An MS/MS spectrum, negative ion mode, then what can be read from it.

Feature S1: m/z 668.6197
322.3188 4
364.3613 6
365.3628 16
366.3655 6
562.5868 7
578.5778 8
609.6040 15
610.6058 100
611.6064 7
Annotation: Reads as inorganic or metal-containing ion. Confidence 0.80. tR 18.2 min. Energy setting: 30.

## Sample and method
Species: Caenorhabditis elegans
Acquired on: Thermo Orbitrap ID-X Tribrid
Genotype: osm-8(dr170) mutant
Medium: NGM plates with OP50, 51 mM NaCl
Method: negative mode lipidomics, C18
Time: day 1 adult
Material: whole worms (day 1 adults)
Sample metadata: sample source: C.Elegans tissue
Data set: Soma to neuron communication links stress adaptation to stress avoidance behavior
